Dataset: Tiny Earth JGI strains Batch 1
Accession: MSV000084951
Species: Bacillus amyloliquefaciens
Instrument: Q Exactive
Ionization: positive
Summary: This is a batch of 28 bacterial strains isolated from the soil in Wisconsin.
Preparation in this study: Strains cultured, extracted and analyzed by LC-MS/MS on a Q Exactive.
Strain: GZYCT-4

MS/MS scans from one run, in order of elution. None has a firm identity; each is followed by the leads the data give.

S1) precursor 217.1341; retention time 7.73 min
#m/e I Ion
70.066 234 C4H8N+
72.045 242 C3H6NO+
85.066 130 C5H9O+
86.069 78
100.040 999
111.045 152
118.066 379 C8H8N+ loss of C5H9NO
120.081 90 C8H10N+ loss of C5H7NO
130.066 179 C9H8N+ loss of C4H9NO
155.071 270
157.077 301 C10H9N2+ loss of C3H8O
158.061 223 C10H8NO+ loss of C3H9N
171.093 58 C11H11N2+ loss of C2H6O
172.113 240 C12H14N+ loss of CH3NO
173.082 201
175.087 664 C10H11N2O+ loss of C3H6
199.087 58
217.134 195 C13H17N2O+ precursor
Assignment: Ion formula C13H17N2O+; adduct and structure open. Confidence 0.93.

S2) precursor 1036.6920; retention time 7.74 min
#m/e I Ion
84.045 99 C4H6NO+
86.097 999 C5H12N+
102.056 97 C4H8NO2+
199.181 276 C11H23N2O+
201.124 164 C9H17N2O3+
227.176 263 C12H23N2O2+
229.119 85 C10H17N2O4+
245.187 86 C12H25N2O3+
328.187 274 C15H26N3O5+
342.203 176 C16H28N3O5+
352.249 192 C20H34NO4+
370.260 232 C20H36NO5+
395.266 66
441.272 190
465.333 76 C26H45N2O5+
596.430 94
685.450 185 C32H65N2O13+
1036.696 172 C53H94N7O13+ precursor
Assignment: Likely formula C53H93N7O13 ([M+H]+, ion C53H94N7O13+). Confidence 0.96.
Candidates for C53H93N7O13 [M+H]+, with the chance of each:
  0.30 Surfactin C, CC(C)CCCCCCCCCC1CC(O)=NC(CCC(=O)O)C(O)=NC(CC(C)C)C(O)=NC(CC(C)C)C(O)=NC(C(C)C)C(O)=NC(CC(=O)O)C(O)=NC(CC(C)C)C(O)=NC(CC(C)C)C(=O)O1
  0.15 CCCCCCCCCCCCC1CC(=O)NC(CCC(=O)O)C(=O)NC(CC(C)C)C(=O)NC(CC(C)C)C(=O)NC(C(C)C)C(=O)NC(CC(=O)O)C(=O)NC(CC(C)C)C(=O)NC(CC(C)C)C(=O)O1
  0.07 CC(C)CCCCCCCCCCC1OC(=O)C(CC(C)C)NC(=O)C(CC(C)C)NC(=O)C(CC(=O)O)NC(=O)C(C(C)C)NC(=O)C(CC(C)C)NC(=O)C(CC(C)C)NC(=O)C(CCC(=O)O)NC1=O
  0.06 CCC(C)CCCCCCCCC1CC(O)=NC(CCC(=O)O)C(O)=NC(CC(C)C)C(O)=NC(CC(C)C)C(O)=NC(C(C)C)C(O)=NC(CC(=O)O)C(O)=NC(CC(C)C)C(O)=NC(CC(C)C)C(=O)O1
  0.05 CCC(C)CCCCCCCCC1CC(=O)NC(CCC(=O)O)C(=O)NC(CC(C)C)C(=O)NC(CC(C)C)C(=O)NC(C(C)C)C(=O)NC(CC(=O)O)C(=O)NC(CC(C)C)C(=O)NC(C(C)CC)C(=O)O1
  0.37 none of these

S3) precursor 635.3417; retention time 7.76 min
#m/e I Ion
70.066 991 C4H8N+
86.097 229 C5H12N+
98.061 30
126.056 44 C6H8NO2+
167.119 24
181.098 24
183.150 67 C10H19N2O+
195.114 55 C10H15N2O2+
199.108 35
211.145 58 C11H19N2O2+
217.119 493 C9H17N2O4+
294.183 22
296.161 109 C14H22N3O4+
314.172 999 C14H24N3O5+
391.235 60
419.231 47 C21H31N4O5+
427.256 71 C20H35N4O6+
617.331 26
Assignment: Likely formula C30H46N6O9 ([M+H]+, ion C30H47N6O9+). Confidence 0.79.
Candidates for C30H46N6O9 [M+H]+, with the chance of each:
  0.12 CC(C)CC(NC(=O)C1CCCN1C(=O)C1CCC(=O)N1)C(=O)N1CCCC1C(=O)N1CCCC1C(=O)NC(C(=O)O)C(C)O (in silico)
  0.88 none of these

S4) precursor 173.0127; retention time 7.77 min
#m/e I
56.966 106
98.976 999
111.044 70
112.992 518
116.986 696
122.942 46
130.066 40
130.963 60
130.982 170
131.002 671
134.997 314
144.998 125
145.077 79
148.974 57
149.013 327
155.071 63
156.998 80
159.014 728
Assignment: Reads as calcium adduct ion (CaC5H9O4+). Confidence 0.53.

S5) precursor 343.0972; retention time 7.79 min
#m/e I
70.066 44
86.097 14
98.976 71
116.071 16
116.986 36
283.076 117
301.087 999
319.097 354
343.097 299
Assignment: Precursor loses C2H2O to 301.087, C2H4O2 to 283.076. Ranked ion formulas (unconfirmed): C22H15O4+ (68% of fragment height). If C22H15O4+: fragment formulas: 301.087 C20H13O3+, 283.076 C20H11O2+.

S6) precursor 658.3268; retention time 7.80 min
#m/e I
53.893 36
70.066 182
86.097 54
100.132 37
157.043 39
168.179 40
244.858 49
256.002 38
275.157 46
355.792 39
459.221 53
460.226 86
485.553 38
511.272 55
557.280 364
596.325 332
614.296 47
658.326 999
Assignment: Ion formula C30H46N6NaO9+; adduct and structure open. The selected precursor is its M+1 isotope peak.

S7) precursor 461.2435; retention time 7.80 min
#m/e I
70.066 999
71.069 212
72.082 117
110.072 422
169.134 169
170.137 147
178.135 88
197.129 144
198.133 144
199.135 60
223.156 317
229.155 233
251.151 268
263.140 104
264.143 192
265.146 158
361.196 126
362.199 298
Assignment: By mass alone: 169.134 C9H17N2O+, 110.072 C5H8N3+.

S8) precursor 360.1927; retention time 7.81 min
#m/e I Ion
70.066 999 C4H8N+
72.082 10
86.097 43 C5H12N+
98.061 41 C5H8NO+
106.051 17
116.071 90 C5H10NO2+
120.081 60 C8H10N+
126.055 59 C6H8NO2+
167.118 18
195.113 43 C10H15N2O2+
213.124 23
217.134 302 C13H17N2O+
229.155 24
245.129 166 C14H17N2O2+
263.140 535 C14H19N2O3+ loss of C5H7NO
318.062 48
360.193 355 C19H26N3O4+ precursor
Assignment: Tentatively Pro-Pro-Phe, O=C(O)C(Cc1ccccc1)NC(=O)C1CCCN1C(=O)C1CCCN1 or a related isomer (C19H25N3O4, [M+H]+). Confidence 0.52.
Candidates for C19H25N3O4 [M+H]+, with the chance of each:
  0.42 Pro-Pro-Phe, O=C(O)C(Cc1ccccc1)NC(=O)C1CCCN1C(=O)C1CCCN1
  0.58 none of these
